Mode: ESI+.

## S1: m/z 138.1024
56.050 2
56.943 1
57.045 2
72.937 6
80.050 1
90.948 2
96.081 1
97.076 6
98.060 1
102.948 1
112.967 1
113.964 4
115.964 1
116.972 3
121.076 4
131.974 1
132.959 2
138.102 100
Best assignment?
The ion is C7H12N3+. Elutes at 709 s.

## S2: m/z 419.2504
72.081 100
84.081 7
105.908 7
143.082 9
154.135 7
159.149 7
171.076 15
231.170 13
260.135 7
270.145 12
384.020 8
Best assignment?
C18H35N4O7+; most likely C18H34N4O7 as [M+H]+. No structure assigned. Likely class: Carboxylic acids and derivatives. This scan alone may not settle the call. Elutes at 133 s.
Assigned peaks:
270.145 C12H20N3O4+
231.170 C11H23N2O3+
171.076 C7H11N2O3+
159.149 C8H19N2O+
143.082 C6H11N2O2+
84.081 C5H10N+
72.081 C4H10N+
Possible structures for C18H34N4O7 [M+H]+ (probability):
CC(C)CC(NC(=O)C(NC(=O)C(NC(=O)C(N)CO)C(C)O)C(C)C)C(=O)O (0.18)
not listed (0.82)

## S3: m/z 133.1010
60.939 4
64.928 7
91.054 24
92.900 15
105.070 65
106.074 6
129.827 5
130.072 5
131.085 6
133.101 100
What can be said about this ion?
C10H13+; most likely C10H14O as [M+H-H2O]+. No structure assigned. This scan alone may not settle the call. Elutes at 315 s.
Assigned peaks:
133.101 C10H13+ precursor
105.070 C8H9+ (loss of C2H4)
91.054 C7H7+ (loss of C3H6)
Possible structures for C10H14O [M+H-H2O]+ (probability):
Perillaldehyde, C=C(C)C1CC=C(C=O)CC1 (0.07)
p-Cymen-8-ol, Cc1ccc(C(C)(C)O)cc1 (0.04)
not listed (0.89)

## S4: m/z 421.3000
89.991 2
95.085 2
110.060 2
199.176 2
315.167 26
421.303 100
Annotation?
Fragments with one fitting formula: 110.060 C6H8NO+, 95.085 C7H11+. Formula: undetermined. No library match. Elutes at 273 s.

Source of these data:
Organism or sample type: Rattus
MS platform: Q Exactive
Preparation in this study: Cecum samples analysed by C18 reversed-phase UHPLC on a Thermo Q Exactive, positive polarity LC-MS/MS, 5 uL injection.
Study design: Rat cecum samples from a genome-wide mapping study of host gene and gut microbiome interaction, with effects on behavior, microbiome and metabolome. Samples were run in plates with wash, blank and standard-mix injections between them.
Material: cecum
Method: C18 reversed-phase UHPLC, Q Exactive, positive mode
Dataset: SEED - Rat Cecum
Accession: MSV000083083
